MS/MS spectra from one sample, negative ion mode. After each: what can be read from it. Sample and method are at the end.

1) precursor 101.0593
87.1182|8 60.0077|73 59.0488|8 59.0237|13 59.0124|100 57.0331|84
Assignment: Neutral losses: C3H6 to 59.0124. No confident formula. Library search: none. The spectrum may be mixed. Observed at 516 s. Collision energy 35.

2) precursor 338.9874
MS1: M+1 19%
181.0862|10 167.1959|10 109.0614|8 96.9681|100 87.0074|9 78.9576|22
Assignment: Likely formula C6H14O12P2 ([M-H]-, ion C6H13O12P2-). Observed at 519 s. Collision energy 35.

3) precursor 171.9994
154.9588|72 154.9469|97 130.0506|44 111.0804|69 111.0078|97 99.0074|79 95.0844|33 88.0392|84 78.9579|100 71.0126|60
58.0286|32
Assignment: Ion formula probably C4H2N3O5-. Much of the strong signal is not assigned to this ion. Observed at 519 s. Collision energy 35.

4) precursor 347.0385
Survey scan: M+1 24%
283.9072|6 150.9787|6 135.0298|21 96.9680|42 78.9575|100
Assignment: Ion formula probably C10H12N4O8P-. This scan alone may not settle the call. Much of the strong signal is not assigned to this ion. Observed at 531 s. Collision energy 35.

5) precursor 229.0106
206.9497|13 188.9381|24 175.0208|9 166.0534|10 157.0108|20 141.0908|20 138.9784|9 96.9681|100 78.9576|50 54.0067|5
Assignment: Composition C5H10O8P-; not identified further. This scan alone may not settle the call. Much of the strong signal is not assigned to this ion. The spectrum may be mixed. Observed at 552 s. Collision energy 35.

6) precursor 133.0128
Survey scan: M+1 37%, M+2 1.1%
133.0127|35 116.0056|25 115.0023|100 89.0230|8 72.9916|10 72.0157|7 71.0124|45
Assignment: Neutral losses: H2O to 115.0023, C2H4O2 to 72.9916. No confident formula. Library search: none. Observed at 562 s. Collision energy 35.

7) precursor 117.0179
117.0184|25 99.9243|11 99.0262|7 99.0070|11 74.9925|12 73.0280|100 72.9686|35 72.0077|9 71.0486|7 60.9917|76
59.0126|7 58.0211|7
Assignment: Neutral losses: CO2 to 73.0280. No confident formula. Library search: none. The spectrum may be mixed. Observed at 565 s. Collision energy 35.

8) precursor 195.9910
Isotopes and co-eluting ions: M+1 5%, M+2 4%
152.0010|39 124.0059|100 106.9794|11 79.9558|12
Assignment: Likely formula C4H7NO6S ([M-H]-, ion C4H6NO6S-). Observed at 579 s. Collision energy 35.

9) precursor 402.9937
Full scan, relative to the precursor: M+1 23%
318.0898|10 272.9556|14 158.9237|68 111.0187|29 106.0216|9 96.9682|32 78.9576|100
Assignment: Composition C9H13N2O12P2-; not identified further. Observed at 586 s. Collision energy 35.

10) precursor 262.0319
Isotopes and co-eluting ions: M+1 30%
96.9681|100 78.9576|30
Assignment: Reads as inorganic or metal-containing ion. Confidence 0.80. Observed at 586 s. Collision energy 35.

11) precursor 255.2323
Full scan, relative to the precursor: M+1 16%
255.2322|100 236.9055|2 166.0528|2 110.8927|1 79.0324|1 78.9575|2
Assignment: Ion formula probably C16H31O2-. Observed at 600 s. Collision energy 35.

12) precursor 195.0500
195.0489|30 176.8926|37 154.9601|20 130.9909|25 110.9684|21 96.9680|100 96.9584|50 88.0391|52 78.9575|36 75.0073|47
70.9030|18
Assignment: Ion formula probably C6H11O7-. This spectrum alone may not be enough to confirm it. Much of the strong signal is not assigned to this ion. The spectrum may be mixed. Observed at 607 s. Collision energy 35.

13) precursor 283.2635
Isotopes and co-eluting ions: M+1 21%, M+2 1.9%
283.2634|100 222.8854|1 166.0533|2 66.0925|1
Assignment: Composition C18H35O2-; not identified further. Observed at 614 s. Collision energy 35.

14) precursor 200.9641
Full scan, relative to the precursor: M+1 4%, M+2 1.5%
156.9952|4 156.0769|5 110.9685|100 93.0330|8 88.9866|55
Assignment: Reads as inorganic or metal-containing ion. Confidence 0.80. Observed at 620 s. Collision energy 35.

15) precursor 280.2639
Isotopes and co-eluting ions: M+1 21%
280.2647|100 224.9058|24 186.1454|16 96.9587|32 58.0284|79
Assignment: Ion formula probably C18H34NO-. Observed at 633 s. Collision energy 35.

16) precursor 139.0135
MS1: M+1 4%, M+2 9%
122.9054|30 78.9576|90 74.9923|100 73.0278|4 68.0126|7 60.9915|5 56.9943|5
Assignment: Reads as inorganic or metal-containing ion. This scan alone may not settle the call. Confidence 0.77. Observed at 668 s. Collision energy 35.

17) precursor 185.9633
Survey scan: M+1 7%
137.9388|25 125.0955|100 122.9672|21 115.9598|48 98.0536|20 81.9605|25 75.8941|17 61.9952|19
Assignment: Reads as inorganic or metal-containing ion. This scan alone may not settle the call. Confidence 0.78. Observed at 671 s. Collision energy 35.

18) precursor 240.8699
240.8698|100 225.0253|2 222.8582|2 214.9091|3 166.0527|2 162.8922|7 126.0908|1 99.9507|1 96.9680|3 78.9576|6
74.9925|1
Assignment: Reads as inorganic or metal-containing ion. Confidence 0.80. Observed at 675 s. Collision energy 35.

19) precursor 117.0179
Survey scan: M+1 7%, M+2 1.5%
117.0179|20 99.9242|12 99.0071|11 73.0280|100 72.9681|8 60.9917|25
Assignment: Reads as inorganic or metal-containing ion. This scan alone may not settle the call. Confidence 0.78. Observed at 678 s. Collision energy 35.

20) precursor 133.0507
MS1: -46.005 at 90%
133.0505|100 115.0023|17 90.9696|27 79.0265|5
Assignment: Ion formula probably C5H9O4-. Observed at 692 s. Collision energy 35.

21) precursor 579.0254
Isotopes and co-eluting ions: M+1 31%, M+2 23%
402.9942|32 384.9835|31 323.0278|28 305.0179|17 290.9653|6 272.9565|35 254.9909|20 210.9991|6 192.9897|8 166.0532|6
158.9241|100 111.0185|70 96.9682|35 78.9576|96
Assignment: Likely Uridine 5'-diphosphoglucuronic acid, O=C(O)C1OC(OP(=O)(O)OP(=O)(O)OCC2OC(n3ccc(=O)[nH]c3=O)C(O)C2O)C(O)C(O)C1O or a close isomer (C15H22N2O18P2, [M-H]-). Confidence 0.88. Observed at 692 s. Collision energy 35.
Chance of each structure for C15H22N2O18P2 [M-H]-: Uridine 5'-diphosphoglucuronic acid, O=C(O)C1OC(OP(=O)(O)OP(=O)(O)OCC2OC(n3ccc(=O)[nH]c3=O)C(O)C2O)C(O)C(O)C1O: 0.88 | something else: 0.12

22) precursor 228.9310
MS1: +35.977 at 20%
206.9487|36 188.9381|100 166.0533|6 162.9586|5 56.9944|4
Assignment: Reads as inorganic or metal-containing ion. Confidence 0.80. Observed at 699 s. Collision energy 35.

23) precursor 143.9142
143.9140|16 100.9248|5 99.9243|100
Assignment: Reads as inorganic or metal-containing ion. Confidence 0.80. Observed at 702 s. Collision energy 35.

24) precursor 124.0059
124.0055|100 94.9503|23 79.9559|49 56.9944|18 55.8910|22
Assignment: Reads as inorganic or metal-containing ion. Confidence 0.65. The spectrum may be mixed. Observed at 706 s. Collision energy 35.

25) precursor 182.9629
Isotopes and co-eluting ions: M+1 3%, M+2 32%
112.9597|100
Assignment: Reads as inorganic or metal-containing ion. Confidence 0.65. Observed at 769 s. Collision energy 35.

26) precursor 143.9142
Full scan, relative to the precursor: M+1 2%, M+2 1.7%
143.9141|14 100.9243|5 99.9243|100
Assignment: Reads as inorganic or metal-containing ion. Confidence 0.80. Observed at 780 s. Collision energy 35.

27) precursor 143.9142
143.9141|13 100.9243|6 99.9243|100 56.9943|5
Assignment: Reads as inorganic or metal-containing ion. Confidence 0.80. Observed at 816 s. Collision energy 35.

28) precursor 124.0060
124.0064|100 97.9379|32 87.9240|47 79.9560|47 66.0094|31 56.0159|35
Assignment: Reads as inorganic or metal-containing ion. Confidence 0.65. The spectrum may be mixed. Observed at 823 s. Collision energy 35.

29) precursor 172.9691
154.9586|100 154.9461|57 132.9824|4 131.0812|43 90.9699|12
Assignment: Reads as inorganic or metal-containing ion. Confidence 0.80. The spectrum may be mixed. Observed at 830 s. Collision energy 35.

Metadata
Organism or sample type: Mus musculus
Acquired on: Thermo Q Exactive Orbitrap
Time: embryonic day 12
Genotype: Akita diabetic dam
Treatment: 13C-glucose infusion of dam for 3 hours
Health: diabetic pregnancy (hyperglycemic)
Material: fetal heart
Project: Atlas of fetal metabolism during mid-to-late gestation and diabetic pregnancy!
